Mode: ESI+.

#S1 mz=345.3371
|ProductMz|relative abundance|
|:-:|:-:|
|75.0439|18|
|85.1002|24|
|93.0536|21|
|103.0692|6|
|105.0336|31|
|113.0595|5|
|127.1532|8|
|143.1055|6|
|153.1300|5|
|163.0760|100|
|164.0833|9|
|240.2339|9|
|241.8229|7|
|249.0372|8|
Fragments with one fitting formula: 113.0595 C6H9O2+, 75.0439 C3H7O2+. Retention time: 488 s.

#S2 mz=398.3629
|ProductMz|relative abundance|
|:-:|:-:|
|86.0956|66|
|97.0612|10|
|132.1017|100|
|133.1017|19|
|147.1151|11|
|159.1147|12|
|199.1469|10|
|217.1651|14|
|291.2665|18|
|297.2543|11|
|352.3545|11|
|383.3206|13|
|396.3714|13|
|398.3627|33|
[M+H]+ of C24H47NO3; a weak lead is 4-methyl-2-(octadecanoylamino)pentanoic acid, CCCCCCCCCCCCCCCCCC(=O)NC(CC(C)C)C(=O)O or something close to it. Class: Carboxylic acids and derivatives. Retention time: 482 s.
Peak assignments: m/z 398.3627 precursor; m/z 199.1469 C15H19+; m/z 133.1017 C10H13+; m/z 132.1017 C6H14NO2+; m/z 86.0956 C5H12N+
Candidates for C24H47NO3 [M+H]+, with the chance of each: 4-methyl-2-(octadecanoylamino)pentanoic acid, CCCCCCCCCCCCCCCCCC(=O)NC(CC(C)C)C(=O)O 0.15; 2-(octadecanoylamino)hexanoic acid, CCCCCCCCCCCCCCCCCC(=O)NC(CCCC)C(=O)O 0.14; something else 0.71

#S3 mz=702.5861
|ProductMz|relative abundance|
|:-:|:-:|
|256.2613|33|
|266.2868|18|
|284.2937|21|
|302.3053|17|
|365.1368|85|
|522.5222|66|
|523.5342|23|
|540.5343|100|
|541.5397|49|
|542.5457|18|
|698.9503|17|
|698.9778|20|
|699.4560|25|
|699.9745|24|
Probably HexCer 34:0;O2, C40H79NO8, as [M+H]+. Retention time: 553 s.

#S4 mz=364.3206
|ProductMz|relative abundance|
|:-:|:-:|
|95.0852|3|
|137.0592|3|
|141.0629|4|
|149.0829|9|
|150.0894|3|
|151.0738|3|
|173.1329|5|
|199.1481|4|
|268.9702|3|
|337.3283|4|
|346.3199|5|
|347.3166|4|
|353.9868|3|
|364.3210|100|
Ion formula probably C23H42NO2+. Retention time: 474 s.

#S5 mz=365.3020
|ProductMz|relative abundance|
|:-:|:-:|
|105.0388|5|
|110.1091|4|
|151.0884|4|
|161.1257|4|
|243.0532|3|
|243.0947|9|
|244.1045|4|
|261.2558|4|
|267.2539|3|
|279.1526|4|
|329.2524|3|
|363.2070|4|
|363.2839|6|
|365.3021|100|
Ion formula C21H42NaO3+; adduct and structure open. Another ion of the same compound would help confirm this. Retention time: 456 s.

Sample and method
Sample origin: Homo sapiens
Mass spectrometer: maXis
This injection: material: feces
Title: Danone fermentation study
Keywords: fecal, fermentation, fermented foods
